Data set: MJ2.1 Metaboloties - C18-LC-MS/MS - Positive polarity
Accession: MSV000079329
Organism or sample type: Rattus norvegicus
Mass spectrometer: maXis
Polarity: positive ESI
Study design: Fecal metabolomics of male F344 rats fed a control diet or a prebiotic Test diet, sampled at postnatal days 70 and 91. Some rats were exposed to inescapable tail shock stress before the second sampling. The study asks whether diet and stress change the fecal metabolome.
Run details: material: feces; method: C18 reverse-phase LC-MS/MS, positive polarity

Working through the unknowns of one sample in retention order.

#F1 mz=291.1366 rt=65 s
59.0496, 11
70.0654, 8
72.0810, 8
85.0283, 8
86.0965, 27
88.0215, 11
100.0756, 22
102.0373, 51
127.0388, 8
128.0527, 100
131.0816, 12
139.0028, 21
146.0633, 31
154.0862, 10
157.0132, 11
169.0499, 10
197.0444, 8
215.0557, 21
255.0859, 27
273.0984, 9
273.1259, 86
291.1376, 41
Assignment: Tentative composition C12H23N2O4S+. Confidence 0.55.
Annotated peaks: 291.1376 C12H23N2O4S+ (precursor); 273.1259 C12H21N2O3S+ (H2O lost); 169.0499 C8H9O4+; 154.0862 C8H12NO2+; 146.0633 C6H12NOS+; 131.0816 C5H11N2O2+; 128.0527 C6H10NS+; 127.0388 C6H7O3+; 102.0373 C4H8NS+; 100.0756 C5H10NO+; 88.0215 C3H6NS+; 86.0965 C5H12N+; 85.0283 C4H5O2+; 72.0810 C4H10N+; 70.0654 C4H8N+; 59.0496 C3H7O+

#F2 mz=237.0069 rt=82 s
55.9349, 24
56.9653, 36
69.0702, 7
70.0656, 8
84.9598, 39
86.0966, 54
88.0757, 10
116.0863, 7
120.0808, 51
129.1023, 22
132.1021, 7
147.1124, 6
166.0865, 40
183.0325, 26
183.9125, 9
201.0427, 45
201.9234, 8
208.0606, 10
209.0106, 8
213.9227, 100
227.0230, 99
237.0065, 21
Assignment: Likely calcium adduct ion: CaC9H9O5+. Confidence 0.50.

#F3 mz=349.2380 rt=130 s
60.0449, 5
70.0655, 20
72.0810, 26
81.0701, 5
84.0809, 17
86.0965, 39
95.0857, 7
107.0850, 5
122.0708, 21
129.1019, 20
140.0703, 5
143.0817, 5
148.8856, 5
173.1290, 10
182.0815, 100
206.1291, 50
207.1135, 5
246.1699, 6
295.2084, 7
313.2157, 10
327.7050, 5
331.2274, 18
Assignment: Losses from the precursor: H2O to 331.2274. Small ions: 143.0817 C6H11N2O2+, 122.0708 C6H8N3+, 95.0857 C7H11+, 86.0965 C5H12N+, 84.0809 C5H10N+, 81.0701 C6H9+, 72.0810 C4H10N+, 70.0655 C4H8N+. Commonly read as 86.0965 (leucine or isoleucine immonium), 84.0809 (lysine or pipecolate immonium), 70.0655 (proline immonium), though other structures fit.

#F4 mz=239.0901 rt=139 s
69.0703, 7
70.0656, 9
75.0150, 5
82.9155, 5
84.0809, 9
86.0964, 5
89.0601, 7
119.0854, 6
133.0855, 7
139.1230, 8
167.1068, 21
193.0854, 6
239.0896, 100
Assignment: Losses from the precursor: CH2O2 to 193.0854. Small ions: 119.0854 C9H11+, 89.0601 C4H9O2+, 86.0964 C5H12N+, 84.0809 C5H10N+, 70.0656 C4H8N+, 69.0703 C5H9+. Commonly read as 89.0601 (polyethylene glycol unit), 86.0964 (leucine or isoleucine immonium), 84.0809 (lysine or pipecolate immonium), though other structures fit.

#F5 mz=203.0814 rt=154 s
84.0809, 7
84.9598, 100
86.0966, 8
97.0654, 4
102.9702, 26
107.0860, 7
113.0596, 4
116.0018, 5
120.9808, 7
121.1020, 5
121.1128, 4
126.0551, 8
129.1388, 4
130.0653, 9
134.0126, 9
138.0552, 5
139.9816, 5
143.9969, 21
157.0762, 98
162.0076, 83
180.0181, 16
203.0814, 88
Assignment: Likely calcium adduct ion: CaC5H15N4O2+. Confidence 0.64.

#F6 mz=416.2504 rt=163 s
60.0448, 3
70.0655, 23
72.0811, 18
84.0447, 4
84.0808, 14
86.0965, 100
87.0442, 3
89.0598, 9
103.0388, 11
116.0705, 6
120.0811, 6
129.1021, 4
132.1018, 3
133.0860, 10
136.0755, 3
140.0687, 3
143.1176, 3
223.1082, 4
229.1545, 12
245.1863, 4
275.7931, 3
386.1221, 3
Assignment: Ion C18H34N5O6+, likely [M+H]+ of C18H33N5O6; structure open. A better scan would help confirm this. Confidence 0.83.
Annotated peaks: 229.1545 C11H21N2O3+; 223.1082 C11H15N2O3+; 133.0860 C6H13O3+; 129.1021 C6H13N2O+; 120.0811 C8H10N+; 116.0705 C5H10NO2+; 103.0388 C4H7O3+; 89.0598 C4H9O2+; 86.0965 C5H12N+; 84.0808 C5H10N+; 72.0811 C4H10N+; 70.0655 C4H8N+

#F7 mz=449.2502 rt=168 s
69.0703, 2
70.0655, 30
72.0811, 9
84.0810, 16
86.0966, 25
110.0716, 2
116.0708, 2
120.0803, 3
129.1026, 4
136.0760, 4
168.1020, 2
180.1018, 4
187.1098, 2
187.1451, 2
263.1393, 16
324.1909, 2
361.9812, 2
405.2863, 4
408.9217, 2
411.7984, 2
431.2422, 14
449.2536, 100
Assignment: Ranked ion formulas (unconfirmed): C21H33N6O5+ (score 0.31, explains 87%). Small ions: 136.0760 C8H10NO+, 129.1026 C6H13N2O+, 120.0803 C8H10N+, 116.0708 C5H10NO2+, 86.0966 C5H12N+, 84.0810 C5H10N+, 72.0811 C4H10N+, 70.0655 C4H8N+, 69.0703 C5H9+. Commonly read as 86.0966 (leucine or isoleucine immonium), 84.0810 (lysine or pipecolate immonium), 70.0655 (proline immonium), though other structures fit.

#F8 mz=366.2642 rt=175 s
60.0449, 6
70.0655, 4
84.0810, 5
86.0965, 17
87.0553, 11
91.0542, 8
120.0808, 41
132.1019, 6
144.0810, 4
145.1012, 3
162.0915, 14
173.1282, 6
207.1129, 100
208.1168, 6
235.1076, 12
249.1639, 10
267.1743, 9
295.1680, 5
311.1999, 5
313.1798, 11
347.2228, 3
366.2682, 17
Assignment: Tentative composition C21H36NO4+. Another ion of the same compound would help confirm this. Some main peaks are unassigned, so the spectrum may be mixed.

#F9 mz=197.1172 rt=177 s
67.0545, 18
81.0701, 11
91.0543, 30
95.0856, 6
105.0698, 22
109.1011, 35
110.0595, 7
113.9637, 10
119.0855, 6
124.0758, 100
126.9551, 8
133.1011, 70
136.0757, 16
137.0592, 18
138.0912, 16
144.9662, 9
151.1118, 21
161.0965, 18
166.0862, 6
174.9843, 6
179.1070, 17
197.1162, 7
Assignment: Composition C11H17O3+; not identified further. Another ion of the same compound would help confirm this. Confidence 0.98.
Annotated peaks: 197.1162 C11H17O3+ (precursor); 179.1070 C11H15O2+ (H2O lost); 161.0965 C11H13O+ (2 H2O lost); 151.1118 C10H15O+ (CH2O2 lost); 137.0592 C8H9O2+ (C3H8O lost); 133.1011 C10H13+ (CH2O2 + H2O lost); 119.0855 C9H11+ (C2H6O3 lost); 109.1011 C8H13+ (C3H4O3 lost); 105.0698 C8H9+ (C3H8O3 lost); 95.0856 C7H11+; 91.0543 C7H7+; 81.0701 C6H9+; 67.0545 C5H7+

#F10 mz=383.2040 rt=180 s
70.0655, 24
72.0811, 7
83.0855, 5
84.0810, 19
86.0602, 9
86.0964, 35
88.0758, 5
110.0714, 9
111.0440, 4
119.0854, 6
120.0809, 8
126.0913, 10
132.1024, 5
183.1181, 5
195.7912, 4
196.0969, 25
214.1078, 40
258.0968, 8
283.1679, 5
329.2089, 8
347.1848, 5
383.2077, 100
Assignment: Small ions: 132.1024 C6H14NO2+, 120.0809 C8H10N+, 119.0854 C9H11+, 88.0758 C4H10NO+, 86.0964 C5H12N+, 86.0602 C4H8NO+, 84.0810 C5H10N+, 83.0855 C6H11+, 72.0811 C4H10N+, 70.0655 C4H8N+. Commonly read as 120.0809 (phenylalanine immonium), 86.0964 (leucine or isoleucine immonium), 84.0810 (lysine or pipecolate immonium), though other structures fit.

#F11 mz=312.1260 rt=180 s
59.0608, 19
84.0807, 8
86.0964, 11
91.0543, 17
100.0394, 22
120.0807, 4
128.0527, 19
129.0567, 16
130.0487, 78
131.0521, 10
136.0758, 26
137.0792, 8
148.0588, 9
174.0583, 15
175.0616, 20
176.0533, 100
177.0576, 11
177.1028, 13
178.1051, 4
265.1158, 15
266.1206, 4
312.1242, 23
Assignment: Small ions: 136.0758 C8H10NO+, 100.0394 C4H6NO2+, 91.0543 C7H7+, 86.0964 C5H12N+, 84.0807 C5H10N+, 59.0608 C2H7N2+. Commonly read as 136.0758 (tyrosine immonium), 91.0543 (benzyl or tropylium), though other structures fit.

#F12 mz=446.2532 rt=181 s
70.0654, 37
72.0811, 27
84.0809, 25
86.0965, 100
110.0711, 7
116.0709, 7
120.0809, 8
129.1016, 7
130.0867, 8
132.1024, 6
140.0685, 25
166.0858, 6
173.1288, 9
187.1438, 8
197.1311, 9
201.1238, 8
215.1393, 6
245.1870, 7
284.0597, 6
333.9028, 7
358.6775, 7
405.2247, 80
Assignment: Small ions: 132.1024 C6H14NO2+, 130.0867 C6H12NO2+, 120.0809 C8H10N+, 116.0709 C5H10NO2+, 110.0711 C5H8N3+, 86.0965 C5H12N+, 84.0809 C5H10N+, 72.0811 C4H10N+, 70.0654 C4H8N+. Commonly read as 86.0965 (leucine or isoleucine immonium), 84.0809 (lysine or pipecolate immonium), 70.0654 (proline immonium), though other structures fit.

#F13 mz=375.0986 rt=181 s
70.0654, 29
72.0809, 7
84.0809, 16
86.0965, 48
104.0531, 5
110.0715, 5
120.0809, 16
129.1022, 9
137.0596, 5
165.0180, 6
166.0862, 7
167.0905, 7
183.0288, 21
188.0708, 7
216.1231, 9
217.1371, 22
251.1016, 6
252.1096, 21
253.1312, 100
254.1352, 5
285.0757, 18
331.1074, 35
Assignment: [M+Na]+ of C16H20N2O5S; best candidate, uncertain: Benzylpenicilloic acid, CC1(C)SC(C(NC(=O)Cc2ccccc2)C(=O)O)NC1C(=O)O. Class: Carboxylic acids and derivatives. Another ion of the same compound would help confirm this. Confidence 0.65.
Annotated peaks: 331.1074 C15H20N2NaO3S+ (CO2 lost); 253.1312 C14H18N2NaO+; 252.1096 C12H16N2O4+•; 216.1231 C10H18NO4+; 183.0288 C8H7O5+; 167.0905 C6H15O5+; 166.0862 C9H12NO2+; 165.0180 C8H5O4+; 137.0596 C8H9O2+; 129.1022 C6H13N2O+; 120.0809 C8H10N+; 104.0531 C4H10NS+; 86.0965 C5H12N+; 84.0809 C5H10N+; 72.0809 C4H10N+; 70.0654 C4H8N+

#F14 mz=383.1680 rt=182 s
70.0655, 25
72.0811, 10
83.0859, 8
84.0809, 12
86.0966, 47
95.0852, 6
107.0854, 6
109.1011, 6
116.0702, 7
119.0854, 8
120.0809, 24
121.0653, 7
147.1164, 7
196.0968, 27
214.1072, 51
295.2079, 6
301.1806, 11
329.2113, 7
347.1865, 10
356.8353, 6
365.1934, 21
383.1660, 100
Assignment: Small ions: 147.1164 C11H15+, 121.0653 C8H9O+, 120.0809 C8H10N+, 119.0854 C9H11+, 116.0702 C5H10NO2+, 109.1011 C8H13+, 107.0854 C8H11+, 95.0852 C7H11+, 86.0966 C5H12N+, 84.0809 C5H10N+, 83.0859 C6H11+, 72.0811 C4H10N+, 70.0655 C4H8N+. Commonly read as 120.0809 (phenylalanine immonium), 86.0966 (leucine or isoleucine immonium), 84.0809 (lysine or pipecolate immonium), though other structures fit.

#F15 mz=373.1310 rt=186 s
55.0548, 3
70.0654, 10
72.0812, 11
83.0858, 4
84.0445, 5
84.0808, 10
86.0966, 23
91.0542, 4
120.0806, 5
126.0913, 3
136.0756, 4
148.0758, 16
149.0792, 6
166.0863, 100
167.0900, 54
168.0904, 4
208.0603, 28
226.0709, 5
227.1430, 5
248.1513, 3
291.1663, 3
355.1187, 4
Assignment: Small ions: 86.0966 C5H12N+, 84.0808 C5H10N+, 72.0812 C4H10N+, 70.0654 C4H8N+. Commonly read as 86.0966 (leucine or isoleucine immonium), though other structures fit.

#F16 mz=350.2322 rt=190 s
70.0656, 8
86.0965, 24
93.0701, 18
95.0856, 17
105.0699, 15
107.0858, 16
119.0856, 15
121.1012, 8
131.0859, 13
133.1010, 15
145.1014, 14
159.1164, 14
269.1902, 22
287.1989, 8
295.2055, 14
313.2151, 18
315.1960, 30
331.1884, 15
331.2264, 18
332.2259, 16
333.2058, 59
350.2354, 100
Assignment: Ranked ion formulas (unconfirmed): C20H32NO4+ (score 0.86, explains 73%). If C20H32NO4+: fragment formulas: 333.2058 C20H29O4+, 315.1960 C20H27O3+, 269.1902 C19H25O+, 159.1164 C12H15+, 145.1014 C11H13+, 133.1010 C10H13+, 131.0859 C10H11+, 121.1012 C9H13+, 119.0856 C9H11+, 107.0858 C8H11+, 105.0699 C8H9+, 95.0856 C7H11+, 93.0701 C7H9+. Losses from the precursor: NH3 to 333.2058, H2O + NH3 to 315.1960.

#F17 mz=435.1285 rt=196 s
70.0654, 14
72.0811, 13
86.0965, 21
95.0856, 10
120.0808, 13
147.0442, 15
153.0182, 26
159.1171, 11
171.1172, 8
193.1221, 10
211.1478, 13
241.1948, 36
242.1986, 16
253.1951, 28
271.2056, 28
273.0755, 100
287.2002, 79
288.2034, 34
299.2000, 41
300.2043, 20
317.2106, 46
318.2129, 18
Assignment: Losses from the precursor: C6H10O5 to 273.0755. Small ions: 171.1172 C13H15+, 159.1171 C12H15+, 120.0808 C8H10N+, 95.0856 C7H11+, 86.0965 C5H12N+, 72.0811 C4H10N+, 70.0654 C4H8N+. Commonly read as 86.0965 (leucine or isoleucine immonium), though other structures fit.

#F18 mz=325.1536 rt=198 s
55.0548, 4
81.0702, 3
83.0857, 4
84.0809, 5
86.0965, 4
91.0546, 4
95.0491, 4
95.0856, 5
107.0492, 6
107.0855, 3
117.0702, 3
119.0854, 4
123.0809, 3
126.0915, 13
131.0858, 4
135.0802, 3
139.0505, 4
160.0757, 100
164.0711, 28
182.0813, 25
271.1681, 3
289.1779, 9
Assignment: Tentative composition C19H21N2O3+. Confidence 0.57.
Annotated peaks: 182.0813 C9H12NO3+; 164.0711 C9H10NO2+; 160.0757 C10H10NO+; 131.0858 C10H11+; 126.0915 C7H12NO+; 107.0492 C7H7O+; 95.0856 C7H11+; 95.0491 C6H7O+; 86.0965 C5H12N+; 84.0809 C5H10N+; 83.0857 C6H11+; 55.0548 C4H7+

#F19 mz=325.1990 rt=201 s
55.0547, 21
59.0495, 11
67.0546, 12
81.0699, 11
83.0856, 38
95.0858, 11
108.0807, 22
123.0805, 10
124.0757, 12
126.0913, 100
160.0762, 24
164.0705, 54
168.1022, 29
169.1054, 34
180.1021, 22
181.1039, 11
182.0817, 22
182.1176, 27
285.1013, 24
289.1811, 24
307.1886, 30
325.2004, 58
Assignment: Tentative composition C18H29O5+. This spectrum alone may not be enough to confirm it. Some main peaks are unassigned, so the spectrum may be mixed.

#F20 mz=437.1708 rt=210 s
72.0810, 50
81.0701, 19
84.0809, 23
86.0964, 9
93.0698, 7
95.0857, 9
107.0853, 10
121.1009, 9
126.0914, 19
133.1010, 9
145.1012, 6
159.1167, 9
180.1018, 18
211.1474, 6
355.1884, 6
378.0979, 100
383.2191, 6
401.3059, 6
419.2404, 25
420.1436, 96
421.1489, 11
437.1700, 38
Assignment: Tentative composition C24H25N2O6+. A better scan would help confirm this. Confidence 0.78.
Annotated peaks: 437.1700 C24H25N2O6+ (precursor); 420.1436 C24H22NO6+ (NH3 lost); 378.0979 C21H16NO6+ (C3H9N lost); 211.1474 C16H19+; 180.1018 C10H14NO2+; 159.1167 C12H15+; 145.1012 C11H13+; 133.1010 C10H13+; 126.0914 C7H12NO+; 121.1009 C9H13+; 107.0853 C8H11+; 95.0857 C7H11+; 93.0698 C7H9+; 86.0964 C5H12N+; 84.0809 C5H10N+; 81.0701 C6H9+; 72.0810 C4H10N+

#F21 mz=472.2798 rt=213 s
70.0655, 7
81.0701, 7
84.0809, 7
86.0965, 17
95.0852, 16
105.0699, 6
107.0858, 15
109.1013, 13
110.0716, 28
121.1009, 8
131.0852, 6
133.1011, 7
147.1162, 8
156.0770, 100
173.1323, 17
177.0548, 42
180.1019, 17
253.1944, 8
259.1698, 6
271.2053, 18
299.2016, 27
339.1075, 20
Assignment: Tentative composition C26H38N3O5+. Confidence 0.70.
Annotated peaks: 299.2016 C20H27O2+; 271.2053 C19H27O+; 259.1698 C17H23O2+; 253.1944 C19H25+; 180.1019 C10H14NO2+; 177.0548 C10H9O3+; 173.1323 C13H17+; 156.0770 C6H10N3O2+; 147.1162 C11H15+; 133.1011 C10H13+; 131.0852 C10H11+; 121.1009 C9H13+; 110.0716 C5H8N3+; 109.1013 C8H13+; 107.0858 C8H11+; 105.0699 C8H9+; 95.0852 C7H11+; 86.0965 C5H12N+; 84.0809 C5H10N+; 81.0701 C6H9+; 70.0655 C4H8N+

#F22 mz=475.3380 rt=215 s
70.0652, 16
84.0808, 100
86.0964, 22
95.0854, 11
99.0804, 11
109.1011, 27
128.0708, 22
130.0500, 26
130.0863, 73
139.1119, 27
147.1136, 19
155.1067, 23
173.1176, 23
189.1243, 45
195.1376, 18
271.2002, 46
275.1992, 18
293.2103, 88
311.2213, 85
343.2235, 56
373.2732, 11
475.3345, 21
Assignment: Tentative composition C24H47N2O7+. Confidence 0.59.
Annotated peaks: 475.3345 C24H47N2O7+ (precursor); 343.2235 C17H31N2O5+; 311.2213 C18H31O4+; 271.2002 C14H27N2O3+; 195.1376 C12H19O2+; 189.1243 C8H17N2O3+; 173.1176 C9H17O3+; 155.1067 C9H15O2+; 147.1136 C6H15N2O2+; 139.1119 C9H15O+; 130.0863 C6H12NO2+; 130.0500 C5H8NO3+; 128.0708 C6H10NO2+; 109.1011 C8H13+; 99.0804 C6H11O+; 95.0854 C7H11+; 86.0964 C5H12N+; 84.0808 C5H10N+; 70.0652 C4H8N+
